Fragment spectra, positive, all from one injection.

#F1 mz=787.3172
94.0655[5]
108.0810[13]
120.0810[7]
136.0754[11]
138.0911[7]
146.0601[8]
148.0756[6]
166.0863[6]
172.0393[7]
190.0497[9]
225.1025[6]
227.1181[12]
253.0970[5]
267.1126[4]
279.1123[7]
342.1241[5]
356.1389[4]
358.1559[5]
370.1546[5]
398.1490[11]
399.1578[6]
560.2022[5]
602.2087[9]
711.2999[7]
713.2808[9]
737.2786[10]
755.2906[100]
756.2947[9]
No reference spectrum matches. No formula scored well. Mass differences fit CH4O to 755.2906. By mass alone: 120.0810 C8H10N+, 108.0810 C7H10N+. Energy setting: 27.5.

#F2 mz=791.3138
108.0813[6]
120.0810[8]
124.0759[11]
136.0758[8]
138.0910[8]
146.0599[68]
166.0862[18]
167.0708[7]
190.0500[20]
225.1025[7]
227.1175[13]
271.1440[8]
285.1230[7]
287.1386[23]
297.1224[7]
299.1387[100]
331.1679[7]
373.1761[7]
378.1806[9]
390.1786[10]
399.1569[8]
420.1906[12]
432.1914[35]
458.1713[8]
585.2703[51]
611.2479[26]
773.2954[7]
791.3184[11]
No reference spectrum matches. No formula scored well. By mass alone: 136.0758 C8H10NO+, 124.0759 C7H10NO+, 120.0810 C8H10N+, 108.0813 C7H10N+. Energy setting: 27.5.

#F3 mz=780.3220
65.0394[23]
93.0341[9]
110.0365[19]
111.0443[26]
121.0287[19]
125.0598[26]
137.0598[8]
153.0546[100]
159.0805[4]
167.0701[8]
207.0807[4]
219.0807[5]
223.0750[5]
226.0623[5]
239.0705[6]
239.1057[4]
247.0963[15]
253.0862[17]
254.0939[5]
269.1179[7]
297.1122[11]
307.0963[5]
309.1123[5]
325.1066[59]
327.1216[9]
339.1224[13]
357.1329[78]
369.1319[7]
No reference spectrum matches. No formula scored well. By mass alone: 125.0598 C7H9O2+, 111.0443 C6H7O2+, 93.0341 C6H5O+, 65.0394 C5H5+. Energy setting: 27.5.

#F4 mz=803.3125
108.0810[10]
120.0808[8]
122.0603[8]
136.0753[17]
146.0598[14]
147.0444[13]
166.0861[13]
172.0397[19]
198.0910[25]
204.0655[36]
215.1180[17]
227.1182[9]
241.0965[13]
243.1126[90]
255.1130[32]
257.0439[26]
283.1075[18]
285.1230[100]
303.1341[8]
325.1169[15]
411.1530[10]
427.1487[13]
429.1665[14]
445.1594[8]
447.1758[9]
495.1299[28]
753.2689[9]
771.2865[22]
Best ion formula, uncertain: C41H47N4O13+. Energy setting: 27.5.
Peak formulas, by exact mass: 108.0810 C7H10N+; 120.0808 C8H10N+; 122.0603 C7H8NO+; 136.0753 C8H10NO+; 146.0598 C9H8NO+; 147.0444 C9H7O2+; 166.0861 C9H12NO2+; 172.0397 C10H6NO2+; 198.0910 C13H12NO+; 204.0655 C11H10NO3+; 215.1180 C13H15N2O+; 227.1182 C14H15N2O+; 241.0965 C14H13N2O2+; 243.1126 C14H15N2O2+; 255.1130 C15H15N2O2+; 257.0439 C14H9O5+; 283.1075 C16H15N2O3+; 285.1230 C16H17N2O3+; 303.1341 C16H19N2O4+; 325.1169 C15H19NO7+•; 429.1665 C22H25N2O7+; 445.1594 C22H25N2O8+; 447.1758 C22H27N2O8+; 771.2865 C40H43N4O12+ (loss of CH4O)

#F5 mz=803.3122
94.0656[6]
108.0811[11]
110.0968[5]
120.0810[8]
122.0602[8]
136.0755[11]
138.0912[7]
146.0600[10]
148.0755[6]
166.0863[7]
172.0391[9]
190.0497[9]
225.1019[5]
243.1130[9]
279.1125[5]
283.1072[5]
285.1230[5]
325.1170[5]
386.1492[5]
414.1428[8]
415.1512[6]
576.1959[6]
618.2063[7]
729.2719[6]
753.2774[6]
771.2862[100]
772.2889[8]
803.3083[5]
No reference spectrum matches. No formula scored well. Mass differences fit CH4O to 771.2862. By mass alone: 122.0602 C7H8NO+, 120.0810 C8H10N+, 110.0968 C7H12N+, 108.0811 C7H10N+, 94.0656 C6H8N+. Energy setting: 27.5.

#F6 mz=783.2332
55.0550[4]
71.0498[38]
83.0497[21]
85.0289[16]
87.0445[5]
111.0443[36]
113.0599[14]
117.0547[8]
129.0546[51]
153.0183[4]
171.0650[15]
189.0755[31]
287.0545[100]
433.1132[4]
[M+H]+ of C35H42O20; a weak lead is CC(=O)OC1C(C)OC(OCC2OC(Oc3c(-c4ccc(O)cc4)oc4cc(O)cc(O)c4c3=O)C(O)C(O)C2O)C(O)C1OC1OC(C)C(O)C(O)C1O or something close to it. Energy setting: 27.5.
Peak formulas, by exact mass: 55.0550 C4H7+; 71.0498 C4H7O+; 83.0497 C5H7O+; 85.0289 C4H5O2+; 87.0445 C4H7O2+; 111.0443 C6H7O2+; 113.0599 C6H9O2+; 117.0547 C5H9O3+; 129.0546 C6H9O3+; 153.0183 C7H5O4+; 171.0650 C8H11O4+; 189.0755 C8H13O5+; 287.0545 C15H11O6+; 433.1132 C21H21O10+

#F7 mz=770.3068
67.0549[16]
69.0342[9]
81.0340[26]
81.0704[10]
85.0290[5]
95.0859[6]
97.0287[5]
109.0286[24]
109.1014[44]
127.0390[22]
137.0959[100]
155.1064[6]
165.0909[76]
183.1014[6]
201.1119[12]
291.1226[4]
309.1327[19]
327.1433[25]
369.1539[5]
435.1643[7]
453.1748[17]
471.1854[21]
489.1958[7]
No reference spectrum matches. No formula scored well. By mass alone: 127.0390 C6H7O3+, 109.1014 C8H13+, 109.0286 C6H5O2+, 97.0287 C5H5O2+, 95.0859 C7H11+, 81.0704 C6H9+, 81.0340 C5H5O+, 69.0342 C4H5O+, 67.0549 C5H7+. Energy setting: 27.5.

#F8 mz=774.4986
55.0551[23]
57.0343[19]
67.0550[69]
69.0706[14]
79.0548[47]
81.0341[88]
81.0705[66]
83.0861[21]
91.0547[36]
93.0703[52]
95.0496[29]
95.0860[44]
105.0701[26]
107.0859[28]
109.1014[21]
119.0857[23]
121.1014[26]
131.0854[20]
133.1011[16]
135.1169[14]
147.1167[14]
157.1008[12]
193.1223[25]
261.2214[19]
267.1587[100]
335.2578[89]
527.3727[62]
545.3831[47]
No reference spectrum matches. No formula scored well. By mass alone: 157.1008 C12H13+, 147.1167 C11H15+, 135.1169 C10H15+, 133.1011 C10H13+, 131.0854 C10H11+, 121.1014 C9H13+, 119.0857 C9H11+, 109.1014 C8H13+, 107.0859 C8H11+, 105.0701 C8H9+, 95.0860 C7H11+, 95.0496 C6H7O+, 93.0703 C7H9+, 91.0547 C7H7+, 83.0861 C6H11+, 81.0705 C6H9+, 81.0341 C5H5O+, 79.0548 C6H7+, 69.0706 C5H9+, 67.0550 C5H7+. Energy setting: 27.5.

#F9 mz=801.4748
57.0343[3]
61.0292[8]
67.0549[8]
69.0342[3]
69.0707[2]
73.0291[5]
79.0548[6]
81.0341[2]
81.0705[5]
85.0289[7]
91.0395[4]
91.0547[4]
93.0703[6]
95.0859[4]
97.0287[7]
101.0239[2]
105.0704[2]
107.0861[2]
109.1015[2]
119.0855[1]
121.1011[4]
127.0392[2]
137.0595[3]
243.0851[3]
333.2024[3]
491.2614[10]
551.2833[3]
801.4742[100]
Best ion formula, uncertain: C43H70NaO12+. Energy setting: 27.5.
Peak formulas, by exact mass: 57.0343 C3H5O+; 61.0292 C2H5O2+; 67.0549 C5H7+; 69.0342 C4H5O+; 69.0707 C5H9+; 73.0291 C3H5O2+; 79.0548 C6H7+; 81.0341 C5H5O+; 81.0705 C6H9+; 85.0289 C4H5O2+; 91.0395 C3H7O3+; 91.0547 C7H7+; 93.0703 C7H9+; 95.0859 C7H11+; 97.0287 C5H5O2+; 101.0239 C4H5O3+; 105.0704 C8H9+; 107.0861 C8H11+; 109.1015 C8H13+; 119.0855 C9H11+; 121.1011 C9H13+; 127.0392 C6H7O3+; 137.0595 C8H9O2+; 243.0851 C9H16NaO6+; 333.2024 C18H30NaO4+; 491.2614 C25H40NaO8+; 801.4742 precursor

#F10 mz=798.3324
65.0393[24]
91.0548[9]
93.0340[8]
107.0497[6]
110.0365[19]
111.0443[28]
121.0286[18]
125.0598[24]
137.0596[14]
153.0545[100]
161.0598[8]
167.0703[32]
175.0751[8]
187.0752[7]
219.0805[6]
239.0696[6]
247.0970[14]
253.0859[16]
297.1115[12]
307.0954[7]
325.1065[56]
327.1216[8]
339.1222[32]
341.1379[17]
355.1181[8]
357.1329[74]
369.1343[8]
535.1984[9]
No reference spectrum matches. No formula scored well. By mass alone: 125.0598 C7H9O2+, 111.0443 C6H7O2+, 107.0497 C7H7O+, 93.0340 C6H5O+, 91.0548 C7H7+, 65.0393 C5H5+. Energy setting: 27.5.

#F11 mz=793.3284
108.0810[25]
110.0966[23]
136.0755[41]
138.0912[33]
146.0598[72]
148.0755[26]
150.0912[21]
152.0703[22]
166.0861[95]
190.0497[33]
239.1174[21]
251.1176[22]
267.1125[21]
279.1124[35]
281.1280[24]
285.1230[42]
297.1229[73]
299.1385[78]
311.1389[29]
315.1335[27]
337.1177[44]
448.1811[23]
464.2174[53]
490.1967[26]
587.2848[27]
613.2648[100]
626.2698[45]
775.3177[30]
[M+H]+ of C40H48N4O13; a weak lead is Bn-NCC-2, C=CC1=C(C)C(Cc2[nH]c(C3c4[nH]c(Cc5[nH]c(C=O)c(C)c5CCOC5OC(CO)C(O)C(O)C5O)c(C)c4C(=O)C3C(=O)O)c(CCC(=O)O)c2C)NC1=O or something close to it. Class: Tetrapyrroles and derivatives. Energy setting: 27.5.
Ranked candidates for C40H48N4O13 [M+H]+: Bn-NCC-2, C=CC1=C(C)C(Cc2[nH]c(C3c4[nH]c(Cc5[nH]c(C=O)c(C)c5CCOC5OC(CO)C(O)C(O)C5O)c(C)c4C(=O)C3C(=O)O)c(CCC(=O)O)c2C)NC1=O (0.22); other (0.78)
Peak formulas, by exact mass: 108.0810 C7H10N+; 110.0966 C7H12N+; 136.0755 C8H10NO+; 138.0912 C8H12NO+; 146.0598 C9H8NO+; 148.0755 C9H10NO+; 150.0912 C9H12NO+; 152.0703 C8H10NO2+; 166.0861 C9H12NO2+; 190.0497 C10H8NO3+; 239.1174 C15H15N2O+; 251.1176 C16H15N2O+; 267.1125 C16H15N2O2+; 279.1124 C17H15N2O2+; 281.1280 C17H17N2O2+; 285.1230 C16H17N2O3+; 297.1229 C17H17N2O3+; 299.1385 C17H19N2O3+; 311.1389 C18H19N2O3+; 315.1335 C17H19N2O4+; 337.1177 C19H17N2O4+; 448.1811 C19H30NO11+; 464.2174 C26H30N3O5+; 490.1967 C27H28N3O6+; 626.2698 C32H40N3O10+ (loss of C8H9NO3); 775.3177 C40H47N4O12+ (loss of H2O)

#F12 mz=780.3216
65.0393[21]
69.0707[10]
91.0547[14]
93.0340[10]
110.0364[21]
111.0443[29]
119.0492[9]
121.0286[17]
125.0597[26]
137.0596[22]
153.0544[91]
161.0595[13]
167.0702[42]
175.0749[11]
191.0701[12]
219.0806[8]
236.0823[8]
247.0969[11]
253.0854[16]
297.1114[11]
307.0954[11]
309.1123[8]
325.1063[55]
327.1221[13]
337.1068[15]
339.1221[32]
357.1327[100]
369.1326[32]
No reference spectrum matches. No formula scored well. By mass alone: 111.0443 C6H7O2+, 93.0340 C6H5O+, 91.0547 C7H7+, 69.0707 C5H9+, 65.0393 C5H5+. Energy setting: 27.5.

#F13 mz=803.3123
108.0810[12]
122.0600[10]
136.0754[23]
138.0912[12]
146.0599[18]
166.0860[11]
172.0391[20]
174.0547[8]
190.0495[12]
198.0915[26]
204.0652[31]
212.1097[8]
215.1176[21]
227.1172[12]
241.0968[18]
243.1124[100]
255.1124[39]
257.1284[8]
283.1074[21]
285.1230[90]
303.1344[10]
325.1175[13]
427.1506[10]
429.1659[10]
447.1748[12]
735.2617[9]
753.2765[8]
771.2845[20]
Best ion formula, uncertain: C41H47N4O13+. Energy setting: 27.5.
Peak formulas, by exact mass: 108.0810 C7H10N+; 122.0600 C7H8NO+; 136.0754 C8H10NO+; 138.0912 C8H12NO+; 146.0599 C9H8NO+; 166.0860 C9H12NO2+; 172.0391 C10H6NO2+; 174.0547 C10H8NO2+; 190.0495 C10H8NO3+; 198.0915 C13H12NO+; 204.0652 C11H10NO3+; 215.1176 C13H15N2O+; 227.1172 C14H15N2O+; 241.0968 C14H13N2O2+; 243.1124 C14H15N2O2+; 255.1124 C15H15N2O2+; 257.1284 C15H17N2O2+; 283.1074 C16H15N2O3+; 285.1230 C16H17N2O3+; 303.1344 C16H19N2O4+; 325.1175 C18H17N2O4+; 753.2765 C40H41N4O11+ (loss of CH6O2); 771.2845 C40H43N4O12+ (loss of CH4O)

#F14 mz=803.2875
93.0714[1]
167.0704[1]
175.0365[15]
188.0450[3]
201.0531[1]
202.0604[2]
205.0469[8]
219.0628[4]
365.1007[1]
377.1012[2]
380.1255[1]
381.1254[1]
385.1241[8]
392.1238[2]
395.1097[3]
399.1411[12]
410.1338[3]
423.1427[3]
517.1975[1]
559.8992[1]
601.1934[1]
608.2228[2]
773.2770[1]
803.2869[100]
Likely formula C41H48O15 ([M+Na]+, ion C41H48NaO15+). Energy setting: 27.5.
Ranked candidates for C41H48O15 [M+Na]+: COc1cc(C(O)C(CO)Oc2ccc(C(O)C(CO)Oc3c(OC)cc(C4Oc5c(OC)cc(C=CCO)cc5C4CO)cc3OC)cc2OC)ccc1O (in silico) (0.21); other (0.79)
Peak formulas, by exact mass: 167.0704 C9H11O3+; 175.0365 C8H8NaO3+; 188.0450 C9H9NaO3+•; 201.0531 C10H10NaO3+; 202.0604 C10H11NaO3+•; 205.0469 C9H10NaO4+; 219.0628 C10H12NaO4+; 385.1241 C28H17O2+; 392.1238 C21H21NaO6+•; 395.1097 C20H20NaO7+; 399.1411 C20H24NaO7+; 410.1338 C21H23NaO7+•; 517.1975 C32H30NaO5+; 601.1934 C30H33O13+; 608.2228 C31H37NaO11+•; 773.2770 C40H46NaO14+ (loss of CH2O); 803.2869 precursor

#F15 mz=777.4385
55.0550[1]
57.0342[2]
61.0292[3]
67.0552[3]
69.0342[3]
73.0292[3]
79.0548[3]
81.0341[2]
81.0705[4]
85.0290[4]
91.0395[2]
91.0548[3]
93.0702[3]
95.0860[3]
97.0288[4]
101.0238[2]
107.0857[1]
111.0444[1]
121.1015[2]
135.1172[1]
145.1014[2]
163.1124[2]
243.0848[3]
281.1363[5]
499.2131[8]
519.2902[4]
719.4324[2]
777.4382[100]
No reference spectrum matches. No formula scored well. By mass alone: 163.1124 C11H15O+, 145.1014 C11H13+, 135.1172 C10H15+, 121.1015 C9H13+, 111.0444 C6H7O2+, 107.0857 C8H11+, 101.0238 C4H5O3+, 97.0288 C5H5O2+, 95.0860 C7H11+, 93.0702 C7H9+, 91.0548 C7H7+, 91.0395 C3H7O3+, 85.0290 C4H5O2+, 81.0705 C6H9+, 81.0341 C5H5O+, 79.0548 C6H7+, 73.0292 C3H5O2+, 69.0342 C4H5O+, 61.0292 C2H5O2+, 57.0342 C3H5O+, 55.0550 C4H7+. Energy setting: 27.5.

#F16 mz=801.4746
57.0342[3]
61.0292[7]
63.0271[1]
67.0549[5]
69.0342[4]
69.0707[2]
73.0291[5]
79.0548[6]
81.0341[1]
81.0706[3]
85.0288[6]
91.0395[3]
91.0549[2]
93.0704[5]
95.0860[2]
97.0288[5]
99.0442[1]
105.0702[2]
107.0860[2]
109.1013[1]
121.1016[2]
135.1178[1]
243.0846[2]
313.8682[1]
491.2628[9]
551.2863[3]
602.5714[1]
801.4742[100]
Best ion formula, uncertain: C43H70NaO12+. Energy setting: 27.5.
Peak formulas, by exact mass: 57.0342 C3H5O+; 61.0292 C2H5O2+; 67.0549 C5H7+; 69.0342 C4H5O+; 69.0707 C5H9+; 73.0291 C3H5O2+; 79.0548 C6H7+; 81.0341 C5H5O+; 81.0706 C6H9+; 85.0288 C4H5O2+; 91.0395 C3H7O3+; 91.0549 C7H7+; 93.0704 C7H9+; 95.0860 C7H11+; 97.0288 C5H5O2+; 99.0442 C5H7O2+; 105.0702 C8H9+; 107.0860 C8H11+; 109.1013 C8H13+; 121.1016 C9H13+; 135.1178 C10H15+; 243.0846 C9H16NaO6+; 551.2863 C29H43O10+; 801.4742 precursor

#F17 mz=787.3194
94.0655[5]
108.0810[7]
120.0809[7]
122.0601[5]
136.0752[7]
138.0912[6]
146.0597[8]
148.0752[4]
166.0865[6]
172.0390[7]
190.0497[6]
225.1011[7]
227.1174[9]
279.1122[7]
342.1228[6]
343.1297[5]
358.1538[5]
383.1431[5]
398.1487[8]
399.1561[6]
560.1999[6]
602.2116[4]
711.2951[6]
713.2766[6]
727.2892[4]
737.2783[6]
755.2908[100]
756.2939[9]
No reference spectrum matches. No formula scored well. By mass alone: 120.0809 C8H10N+, 108.0810 C7H10N+. Energy setting: 27.5.

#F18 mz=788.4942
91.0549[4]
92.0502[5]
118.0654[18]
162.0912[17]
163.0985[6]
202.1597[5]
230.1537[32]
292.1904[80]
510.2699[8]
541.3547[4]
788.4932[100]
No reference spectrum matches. No formula scored well. By mass alone: 118.0654 C8H8N+, 92.0502 C6H6N+. Energy setting: 27.5.

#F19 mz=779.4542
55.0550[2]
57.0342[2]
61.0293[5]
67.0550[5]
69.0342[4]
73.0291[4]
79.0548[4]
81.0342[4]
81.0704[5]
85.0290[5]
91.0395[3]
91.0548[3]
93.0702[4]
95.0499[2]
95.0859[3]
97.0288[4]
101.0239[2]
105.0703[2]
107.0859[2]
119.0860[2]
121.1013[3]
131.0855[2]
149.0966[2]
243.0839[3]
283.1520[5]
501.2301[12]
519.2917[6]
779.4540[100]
Likely formula C40H68O13 ([M+Na]+, ion C40H68NaO13+). Energy setting: 27.5.
Peak formulas, by exact mass: 55.0550 C4H7+; 57.0342 C3H5O+; 61.0293 C2H5O2+; 67.0550 C5H7+; 69.0342 C4H5O+; 73.0291 C3H5O2+; 79.0548 C6H7+; 81.0342 C5H5O+; 81.0704 C6H9+; 85.0290 C4H5O2+; 91.0395 C3H7O3+; 91.0548 C7H7+; 93.0702 C7H9+; 95.0499 C6H7O+; 95.0859 C7H11+; 97.0288 C5H5O2+; 101.0239 C4H5O3+; 105.0703 C8H9+; 107.0859 C8H11+; 119.0860 C9H11+; 121.1013 C9H13+; 131.0855 C10H11+; 149.0966 C10H13O+; 243.0839 C9H16NaO6+; 283.1520 C13H24NaO5+; 501.2301 C22H38NaO11+; 519.2917 C27H44NaO8+; 779.4540 precursor

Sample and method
Species named by the depositors: Clematis chinensis
MS platform: Q Exactive
Data set: Reference metabolome of Clematis chinensis, several tissues, redundant spectra removed
